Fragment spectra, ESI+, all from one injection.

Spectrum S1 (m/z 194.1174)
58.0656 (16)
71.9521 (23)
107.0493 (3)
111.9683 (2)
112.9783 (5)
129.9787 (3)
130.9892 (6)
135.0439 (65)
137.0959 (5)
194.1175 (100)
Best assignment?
C11H16NO2+; most likely C11H16NO2 as [M]+. No structure assigned. RT = 3.9 min.
Chance of each structure for C11H16NO2 [M]+: 0.48 (4-carboxyphenyl)methyl-trimethylazanium, C[N+](C)(C)Cc1ccc(C(=O)O)cc1 | 0.03 (3-carboxyphenyl)methyl-trimethylazanium, C[N+](C)(C)Cc1cccc(C(=O)O)c1 | 0.49 something else
Peak assignments: m/z 194.1175 C11H16NO2+ precursor | m/z 137.0959 C9H13O+ | m/z 135.0439 C8H7O2+ | m/z 107.0493 C7H7O+ | m/z 58.0656 C3H8N+

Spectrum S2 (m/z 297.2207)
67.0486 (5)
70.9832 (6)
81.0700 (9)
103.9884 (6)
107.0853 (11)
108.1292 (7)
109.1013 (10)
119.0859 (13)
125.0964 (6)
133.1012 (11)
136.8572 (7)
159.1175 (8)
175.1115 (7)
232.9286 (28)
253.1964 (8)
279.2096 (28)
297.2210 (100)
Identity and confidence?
Tentative composition C21H29O+. RT = 4.0 min

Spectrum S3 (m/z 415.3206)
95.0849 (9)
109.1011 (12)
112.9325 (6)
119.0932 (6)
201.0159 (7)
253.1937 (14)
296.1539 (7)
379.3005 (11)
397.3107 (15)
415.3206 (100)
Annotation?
The ion is C27H43O3+. RT = 4.0 min.
Chance of each structure for C27H44O4 [M+H-H2O]+: 0.30 Calcitetrol, C=C1C(=CC=C2CCCC3(C)C2CCC3C(C)CCC(O)C(C)(C)O)CC(O)CC1O | 0.04 1alpha,20,25-Trihydroxyvitamin D3, C=C1C(=CC=C2CCCC3(C)C2CCC3C(C)(O)CCCC(C)(C)O)CC(O)CC1O | 0.66 something else
Peak assignments: m/z 415.3206 C27H43O3+ precursor | m/z 397.3107 C27H41O2+ | m/z 379.3005 C27H39O+ | m/z 109.1011 C8H13+ | m/z 95.0849 C7H11+

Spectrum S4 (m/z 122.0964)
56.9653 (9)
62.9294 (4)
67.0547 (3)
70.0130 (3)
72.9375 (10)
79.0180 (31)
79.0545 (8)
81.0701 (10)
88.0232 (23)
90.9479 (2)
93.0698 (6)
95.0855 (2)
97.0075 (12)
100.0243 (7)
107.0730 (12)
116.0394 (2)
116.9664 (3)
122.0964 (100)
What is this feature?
The ion is C8H12N+. RT = 4.1 min

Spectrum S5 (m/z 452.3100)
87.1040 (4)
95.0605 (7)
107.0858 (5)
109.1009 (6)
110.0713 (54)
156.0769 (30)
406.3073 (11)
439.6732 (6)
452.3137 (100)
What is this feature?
C24H42N3O5+; most likely C24H41N3O5 as [M+H]+. No structure assigned. RT = 4.1 min.
Chance of each structure for C24H41N3O5 [M+H]+: 0.09 O=C(O)CCCCCCCCCCCCCCCCC(=O)NC(Cc1cnc[nH]1)C(=O)O (in silico) | 0.05 O=C(CCCCCCCC1OC1CCCCCCCCO)NC(Cc1cnc[nH]1)C(=O)O (in silico) | 0.86 something else
Peak assignments: m/z 452.3137 C24H42N3O5+ precursor | m/z 406.3073 C23H40N3O3+ | m/z 156.0769 C6H10N3O2+ | m/z 110.0713 C5H8N3+ | m/z 109.1009 C8H13+ | m/z 107.0858 C8H11+ | m/z 95.0605 C5H7N2+

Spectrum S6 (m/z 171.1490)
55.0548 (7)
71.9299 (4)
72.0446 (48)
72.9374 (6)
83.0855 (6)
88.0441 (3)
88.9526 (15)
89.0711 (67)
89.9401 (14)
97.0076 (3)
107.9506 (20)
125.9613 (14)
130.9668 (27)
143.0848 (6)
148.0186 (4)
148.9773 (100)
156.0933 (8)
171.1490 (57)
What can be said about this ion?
Tentative composition C9H19N2O+. RT = 4.1 min

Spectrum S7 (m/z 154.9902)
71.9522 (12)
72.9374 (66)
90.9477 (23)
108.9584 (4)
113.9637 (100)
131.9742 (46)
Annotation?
Likely inorganic or metal-containing ion. RT = 4.2 min

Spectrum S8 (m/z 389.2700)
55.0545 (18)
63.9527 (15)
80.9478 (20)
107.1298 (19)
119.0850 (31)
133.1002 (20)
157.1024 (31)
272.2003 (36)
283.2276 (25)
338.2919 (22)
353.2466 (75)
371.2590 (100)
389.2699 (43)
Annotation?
The ion is C24H37O4+. Likely class: Steroids and steroid derivatives. A better scan would help confirm this. RT = 4.2 min.
Chance of each structure: 0.10 3beta-Hydroxy-7-oxochol-5-en-24-oic Acid, CC(CCC(=O)O)C1CCC2C3C(=O)C=C4CC(O)CCC4(C)C3CCC12C as [M+H]+ | 0.06 3beta-Hydroxy-11-oxo-5beta-chol-8-en-24-oic Acid, CC(CCC(=O)O)C1CCC2C3=C(C(=O)CC21C)C1(C)CCC(O)CC1CC3 as [M+H]+ | 0.05 3,6-Diketocholanic acid, CC(CCC(=O)O)C1CCC2C3CC(=O)C4CC(=O)CCC4(C)C3CCC12C as [M+H]+ | 0.04 CC(CCC(=O)O)C1CCC2C3C(=O)C(O)C4CC(O)CCC4(C)C3CCC12C as [M+H-H2O]+ | 0.75 something else
Peak assignments: m/z 389.2699 C24H37O4+ precursor | m/z 371.2590 C24H35O3+ | m/z 353.2466 C24H33O2+ | m/z 283.2276 C17H31O3+ | m/z 133.1002 C10H13+ | m/z 119.0850 C9H11+ | m/z 55.0545 C4H7+

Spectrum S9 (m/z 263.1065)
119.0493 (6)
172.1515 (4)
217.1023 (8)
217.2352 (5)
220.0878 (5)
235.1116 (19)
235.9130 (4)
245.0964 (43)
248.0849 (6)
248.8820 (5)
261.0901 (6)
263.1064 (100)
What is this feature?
C18H15O2+; most likely C18H14O2 as [M+H]+. No structure assigned. RT = 4.3 min.
Peak assignments: m/z 263.1064 C18H15O2+ precursor | m/z 245.0964 C18H13O+ | m/z 235.1116 C17H15O+ | m/z 220.0878 C16H12O+• | m/z 119.0493 C8H7O+

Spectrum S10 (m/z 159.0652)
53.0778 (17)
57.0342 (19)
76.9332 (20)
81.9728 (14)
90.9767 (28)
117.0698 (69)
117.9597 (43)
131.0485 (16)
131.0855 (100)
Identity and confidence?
Tentative composition C7H11O4+. A better scan would help confirm this. RT = 4.3 min

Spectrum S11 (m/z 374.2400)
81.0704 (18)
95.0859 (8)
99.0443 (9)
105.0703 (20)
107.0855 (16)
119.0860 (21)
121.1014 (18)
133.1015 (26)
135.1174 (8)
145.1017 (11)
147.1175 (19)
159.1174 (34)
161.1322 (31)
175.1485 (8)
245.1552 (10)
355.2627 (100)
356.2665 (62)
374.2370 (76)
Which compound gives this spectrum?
Small ions: 161.1322 C12H17+, 145.1017 C11H13+, 135.1174 C10H15+, 133.1015 C10H13+, 121.1014 C9H13+, 119.0860 C9H11+, 107.0855 C8H11+, 105.0703 C8H9+, 99.0443 C5H7O2+, 95.0859 C7H11+, 81.0704 C6H9+. Formula: undetermined. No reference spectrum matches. RT = 4.3 min

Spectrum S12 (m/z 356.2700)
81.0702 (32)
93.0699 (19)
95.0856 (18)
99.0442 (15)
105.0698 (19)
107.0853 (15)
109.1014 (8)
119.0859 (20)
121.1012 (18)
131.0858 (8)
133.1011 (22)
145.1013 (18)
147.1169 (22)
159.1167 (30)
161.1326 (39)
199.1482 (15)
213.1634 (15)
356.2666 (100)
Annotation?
Small ions: 161.1326 C12H17+, 159.1167 C12H15+, 147.1169 C11H15+, 145.1013 C11H13+, 133.1011 C10H13+, 131.0858 C10H11+, 121.1012 C9H13+, 119.0859 C9H11+, 109.1014 C8H13+, 107.0853 C8H11+, 105.0698 C8H9+, 99.0442 C5H7O2+, 95.0856 C7H11+, 93.0699 C7H9+, 81.0702 C6H9+. Formula: undetermined. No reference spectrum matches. RT = 4.3 min

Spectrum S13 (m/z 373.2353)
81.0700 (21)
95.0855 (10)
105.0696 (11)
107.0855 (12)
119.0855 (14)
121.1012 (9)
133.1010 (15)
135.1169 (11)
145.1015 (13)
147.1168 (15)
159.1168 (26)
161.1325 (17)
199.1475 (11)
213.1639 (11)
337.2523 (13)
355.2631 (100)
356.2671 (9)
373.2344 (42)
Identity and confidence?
Tentative composition C21H34NaO4+. RT = 4.4 min.
Chance of each structure for C21H34O4 [M+Na]+: 0.38 Tetrahydrocorticosterone, CC12CC(O)C3C(CCC4CC(O)CCC43C)C1CCC2C(=O)CO | 0.62 something else
Peak assignments: m/z 373.2344 C21H34NaO4+ precursor | m/z 213.1639 C16H21+ | m/z 199.1475 C15H19+ | m/z 161.1325 C12H17+ | m/z 159.1168 C12H15+ | m/z 147.1168 C11H15+ | m/z 145.1015 C11H13+ | m/z 135.1169 C10H15+ | m/z 133.1010 C10H13+ | m/z 121.1012 C9H13+ | m/z 119.0855 C9H11+ | m/z 107.0855 C8H11+ | m/z 105.0696 C8H9+ | m/z 95.0855 C7H11+ | m/z 81.0700 C6H9+

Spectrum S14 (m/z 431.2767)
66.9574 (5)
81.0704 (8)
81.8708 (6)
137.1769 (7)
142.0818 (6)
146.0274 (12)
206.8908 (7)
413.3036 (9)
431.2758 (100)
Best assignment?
Tentative composition C24H40NaO5+. A better scan would help confirm this. RT = 4.4 min

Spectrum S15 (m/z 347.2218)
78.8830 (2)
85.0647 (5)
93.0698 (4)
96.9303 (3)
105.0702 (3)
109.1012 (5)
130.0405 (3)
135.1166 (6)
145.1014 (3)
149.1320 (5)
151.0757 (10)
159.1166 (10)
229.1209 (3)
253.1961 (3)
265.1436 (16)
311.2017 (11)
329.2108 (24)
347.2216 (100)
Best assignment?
The ion is C21H31O4+. RT = 4.4 min.
Chance of each structure: 0.30 Tetrahydrocortisone, CC12CCC(O)CC1CCC1C2C(=O)CC2(C)C1CCC2(O)C(=O)CO as [M+H-H2O]+ | 0.04 CC(=O)C1CCC2C3CCC4=CC(=O)C(O)(O)CC4(C)C3CCC12C as [M+H]+ | 0.66 something else
Peak assignments: m/z 347.2216 C21H31O4+ precursor | m/z 329.2108 C21H29O3+ | m/z 265.1436 C15H21O4+ | m/z 159.1166 C12H15+ | m/z 151.0757 C9H11O2+ | m/z 149.1320 C11H17+ | m/z 145.1014 C11H13+ | m/z 135.1166 C10H15+ | m/z 130.0405 C9H6O+• | m/z 109.1012 C8H13+ | m/z 105.0702 C8H9+ | m/z 93.0698 C7H9+ | m/z 85.0647 C5H9O+

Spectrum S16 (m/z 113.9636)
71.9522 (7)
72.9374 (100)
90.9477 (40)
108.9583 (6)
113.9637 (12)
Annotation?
Likely iron adduct ion: FeC2H4NO+. RT = 4.5 min

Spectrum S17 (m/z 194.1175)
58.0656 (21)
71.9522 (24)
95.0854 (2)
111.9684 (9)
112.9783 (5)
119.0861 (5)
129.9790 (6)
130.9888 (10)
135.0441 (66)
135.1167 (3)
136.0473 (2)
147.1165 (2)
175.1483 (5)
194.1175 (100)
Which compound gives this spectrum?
C11H16NO2+; most likely C11H16NO2 as [M]+. No structure assigned. RT = 4.7 min.
Chance of each structure for C11H16NO2 [M]+: 0.48 (4-carboxyphenyl)methyl-trimethylazanium, C[N+](C)(C)Cc1ccc(C(=O)O)cc1 | 0.03 (3-carboxyphenyl)methyl-trimethylazanium, C[N+](C)(C)Cc1cccc(C(=O)O)c1 | 0.49 something else
Peak assignments: m/z 194.1175 C11H16NO2+ precursor | m/z 135.0441 C8H7O2+ | m/z 119.0861 C9H11+ | m/z 58.0656 C3H8N+

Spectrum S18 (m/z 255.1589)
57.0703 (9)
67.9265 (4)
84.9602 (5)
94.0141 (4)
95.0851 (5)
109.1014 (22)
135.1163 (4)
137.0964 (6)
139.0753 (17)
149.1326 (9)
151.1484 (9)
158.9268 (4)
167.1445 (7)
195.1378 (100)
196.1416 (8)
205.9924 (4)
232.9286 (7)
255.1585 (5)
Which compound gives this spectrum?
C14H23O4+; most likely C14H22O4 as [M+H]+. No structure assigned. RT = 4.8 min.
Peak assignments: m/z 255.1585 C14H23O4+ precursor | m/z 195.1378 C12H19O2+ | m/z 151.1484 C11H19+ | m/z 149.1326 C11H17+ | m/z 139.0753 C8H11O2+ | m/z 137.0964 C9H13O+ | m/z 135.1163 C10H15+ | m/z 109.1014 C8H13+ | m/z 95.0851 C7H11+ | m/z 57.0703 C4H9+

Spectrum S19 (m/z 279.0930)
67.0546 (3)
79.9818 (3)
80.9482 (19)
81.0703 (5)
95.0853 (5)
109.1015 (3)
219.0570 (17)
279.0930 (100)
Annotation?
The ion is C18H16OP+. RT = 4.8 min

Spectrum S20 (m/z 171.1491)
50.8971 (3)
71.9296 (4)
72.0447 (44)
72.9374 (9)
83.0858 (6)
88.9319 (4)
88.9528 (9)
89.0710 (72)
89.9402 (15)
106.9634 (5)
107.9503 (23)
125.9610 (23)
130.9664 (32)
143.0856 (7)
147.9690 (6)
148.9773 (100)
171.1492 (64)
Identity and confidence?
Tentative composition C9H19N2O+. RT = 4.8 min

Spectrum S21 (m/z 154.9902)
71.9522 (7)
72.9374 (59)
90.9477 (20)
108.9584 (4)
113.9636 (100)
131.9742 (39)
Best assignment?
Likely inorganic or metal-containing ion. RT = 4.9 min

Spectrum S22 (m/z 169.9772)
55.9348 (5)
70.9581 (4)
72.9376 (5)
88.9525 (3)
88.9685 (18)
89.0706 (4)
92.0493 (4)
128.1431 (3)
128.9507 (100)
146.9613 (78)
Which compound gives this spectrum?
Likely inorganic or metal-containing ion. RT = 5.0 min

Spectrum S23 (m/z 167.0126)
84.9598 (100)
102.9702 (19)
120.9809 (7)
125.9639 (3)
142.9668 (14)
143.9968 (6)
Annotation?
Likely inorganic or metal-containing ion. RT = 5.0 min

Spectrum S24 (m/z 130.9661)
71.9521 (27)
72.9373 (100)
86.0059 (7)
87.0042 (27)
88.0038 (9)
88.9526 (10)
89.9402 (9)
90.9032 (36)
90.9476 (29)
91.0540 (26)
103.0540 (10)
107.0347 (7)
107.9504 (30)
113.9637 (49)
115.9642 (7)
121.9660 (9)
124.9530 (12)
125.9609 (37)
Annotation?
Likely inorganic or metal-containing ion. RT = 5.0 min

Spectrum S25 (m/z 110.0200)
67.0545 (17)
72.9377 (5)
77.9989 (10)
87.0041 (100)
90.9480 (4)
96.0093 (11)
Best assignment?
Likely magnesium adduct ion: MgC2H4N3O+. A better scan would help confirm this. RT = 5.1 min

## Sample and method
Organism or sample type: Rattus
Mass spectrometer: Q Exactive
Study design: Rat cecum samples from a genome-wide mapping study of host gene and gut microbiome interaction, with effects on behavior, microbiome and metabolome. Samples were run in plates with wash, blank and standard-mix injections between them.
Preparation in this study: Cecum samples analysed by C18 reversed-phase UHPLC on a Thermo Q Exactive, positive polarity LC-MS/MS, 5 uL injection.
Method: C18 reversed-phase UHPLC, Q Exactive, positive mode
Material: cecum
Dataset: SEED - Rat Cecum
Accession: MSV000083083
